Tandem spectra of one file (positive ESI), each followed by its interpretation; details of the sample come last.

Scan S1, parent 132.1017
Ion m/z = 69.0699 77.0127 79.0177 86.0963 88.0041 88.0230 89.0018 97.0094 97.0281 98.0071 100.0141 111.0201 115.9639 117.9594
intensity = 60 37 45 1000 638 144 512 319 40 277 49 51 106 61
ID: Ion C6H14NO2+, likely [M+H]+ of C6H13NO2; structure open. Some main peaks are unassigned, so the spectrum may be mixed. Eluted at 7.7 min.

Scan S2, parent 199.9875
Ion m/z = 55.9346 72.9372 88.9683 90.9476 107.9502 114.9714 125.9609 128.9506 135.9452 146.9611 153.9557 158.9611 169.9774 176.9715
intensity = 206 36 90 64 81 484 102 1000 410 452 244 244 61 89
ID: Likely inorganic or metal-containing ion. Eluted at 7.2 min.

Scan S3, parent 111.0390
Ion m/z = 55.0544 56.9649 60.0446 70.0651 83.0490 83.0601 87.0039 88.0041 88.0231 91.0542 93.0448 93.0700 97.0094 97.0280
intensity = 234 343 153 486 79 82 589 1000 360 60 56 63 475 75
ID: By mass alone: 60.0446 C2H6NO+. Eluted at 7.7 min.

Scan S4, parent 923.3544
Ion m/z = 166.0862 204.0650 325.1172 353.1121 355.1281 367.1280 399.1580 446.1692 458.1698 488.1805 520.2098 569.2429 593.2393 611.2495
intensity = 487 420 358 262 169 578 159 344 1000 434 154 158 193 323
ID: By mass alone: 166.0862 C9H12NO2+. Eluted at 6.6 min.

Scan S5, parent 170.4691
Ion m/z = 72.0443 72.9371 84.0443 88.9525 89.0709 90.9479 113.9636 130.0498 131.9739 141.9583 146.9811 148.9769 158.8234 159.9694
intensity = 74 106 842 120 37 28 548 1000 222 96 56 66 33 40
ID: No annotation. Eluted at 7.3 min.

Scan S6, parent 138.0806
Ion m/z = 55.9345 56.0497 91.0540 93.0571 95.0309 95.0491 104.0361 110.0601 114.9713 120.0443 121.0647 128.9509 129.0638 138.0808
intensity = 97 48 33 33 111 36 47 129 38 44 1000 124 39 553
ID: By mass alone: 110.0601 C6H8NO+. Eluted at 6.9 min.

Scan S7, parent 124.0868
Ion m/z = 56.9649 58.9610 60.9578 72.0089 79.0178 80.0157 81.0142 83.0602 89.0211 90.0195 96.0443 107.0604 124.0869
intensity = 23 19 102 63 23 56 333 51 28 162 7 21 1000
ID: Ion formula probably C6H10N3+. Eluted at 7.4 min.

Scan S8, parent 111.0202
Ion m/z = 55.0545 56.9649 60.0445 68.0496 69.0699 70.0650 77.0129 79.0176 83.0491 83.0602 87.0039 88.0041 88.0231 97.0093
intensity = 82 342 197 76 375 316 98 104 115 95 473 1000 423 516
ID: No confident match or formula. Eluted at 6.7 min.

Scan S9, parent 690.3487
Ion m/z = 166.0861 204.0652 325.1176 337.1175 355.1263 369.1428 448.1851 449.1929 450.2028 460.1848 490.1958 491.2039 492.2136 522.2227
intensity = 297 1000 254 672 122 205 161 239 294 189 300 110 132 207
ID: Ion formula probably C37H48N5O8+. Eluted at 7.6 min.
Assigned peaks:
166.0861 C9H12NO2+
204.0652 C11H10NO3+
325.1176 C18H17N2O4+
337.1175 C19H17N2O4+
369.1428 C18H19N5O4+•
448.1851 C25H26N3O5+
449.1929 C25H27N3O5+•
460.1848 C26H26N3O5+
490.1958 C27H28N3O6+
491.2039 C27H29N3O6+•
522.2227 C28H32N3O7+

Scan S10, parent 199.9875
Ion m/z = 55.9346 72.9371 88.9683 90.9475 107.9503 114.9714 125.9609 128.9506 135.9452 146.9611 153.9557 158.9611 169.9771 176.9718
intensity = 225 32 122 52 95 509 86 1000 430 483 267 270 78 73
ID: Likely inorganic or metal-containing ion. Eluted at 7.6 min.

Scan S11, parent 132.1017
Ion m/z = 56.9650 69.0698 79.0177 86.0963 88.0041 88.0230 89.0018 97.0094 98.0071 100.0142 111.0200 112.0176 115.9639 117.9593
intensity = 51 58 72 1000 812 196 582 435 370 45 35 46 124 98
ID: Ion C6H14NO2+, likely [M+H]+ of C6H13NO2; structure open. Some main peaks are unassigned, so the spectrum may be mixed. Eluted at 7.1 min.

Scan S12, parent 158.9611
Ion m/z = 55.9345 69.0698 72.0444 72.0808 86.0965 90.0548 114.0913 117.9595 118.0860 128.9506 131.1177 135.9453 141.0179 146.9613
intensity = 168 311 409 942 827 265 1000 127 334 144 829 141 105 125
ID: Losses from the precursor: CH2O to 128.9506. Eluted at 7.0 min.

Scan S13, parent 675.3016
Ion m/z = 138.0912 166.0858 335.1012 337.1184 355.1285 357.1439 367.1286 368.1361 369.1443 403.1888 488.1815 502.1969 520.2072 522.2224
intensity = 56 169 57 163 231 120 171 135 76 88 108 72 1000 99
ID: Formula candidates: C37H47N4O4S2+, score 0.24. By mass alone: 138.0912 C8H12NO+. Eluted at 7.8 min.

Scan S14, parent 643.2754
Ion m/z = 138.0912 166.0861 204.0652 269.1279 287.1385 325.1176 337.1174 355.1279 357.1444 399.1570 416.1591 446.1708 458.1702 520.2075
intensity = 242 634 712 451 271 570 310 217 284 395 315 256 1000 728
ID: [M+H]+ of C35H38N4O8; probably Ep-PxB-6, C=CC1=C(C)C(=Cc2[nH]c(C3c4[nH]c(Cc5[nH]c(C=O)c(C)c5CCO)c(C)c4C(=O)C3C(=O)OC)c(CCC(=O)O)c2C)NC1=O or a near isomer. Eluted at 7.3 min.
Assigned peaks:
138.0912 C8H12NO+
166.0861 C9H12NO2+
204.0652 C11H10NO3+
269.1279 C16H17N2O2+
287.1385 C16H19N2O3+
325.1176 C18H17N2O4+
337.1174 C19H17N2O4+
355.1279 C19H19N2O5+
357.1444 C19H21N2O5+
399.1570 C24H21N3O3+•
416.1591 C24H22N3O4+
446.1708 C25H24N3O5+
458.1702 C26H24N3O5+
520.2075 C28H30N3O7+
Chance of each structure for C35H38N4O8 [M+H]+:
Ep-PxB-6, C=CC1=C(C)C(=Cc2[nH]c(C3c4[nH]c(Cc5[nH]c(C=O)c(C)c5CCO)c(C)c4C(=O)C3C(=O)OC)c(CCC(=O)O)c2C)NC1=O (39%)
something else (61%)

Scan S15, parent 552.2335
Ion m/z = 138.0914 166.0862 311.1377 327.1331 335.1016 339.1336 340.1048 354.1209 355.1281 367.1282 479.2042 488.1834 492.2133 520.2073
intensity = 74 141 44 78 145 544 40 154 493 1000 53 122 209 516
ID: Ion C29H34N3O8+, likely [M+H]+ of C29H33N3O8; structure open. Likely class: Tetrapyrroles and derivatives. Eluted at 7.3 min.
Assigned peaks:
138.0914 C8H12NO+
166.0862 C9H12NO2+
311.1377 C18H19N2O3+
327.1331 C18H19N2O4+
335.1016 C19H15N2O4+
339.1336 C19H19N2O4+
354.1209 C19H18N2O5+•
355.1281 C19H19N2O5+
367.1282 C20H19N2O5+
520.2073 C28H30N3O7+ (loss of CH4O)

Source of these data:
Source: Nicotiana benthamiana
Instrument: Q Exactive
Sample: genotype: transient expression of PmSPS1, KOMT1 and CYP719A26
Project: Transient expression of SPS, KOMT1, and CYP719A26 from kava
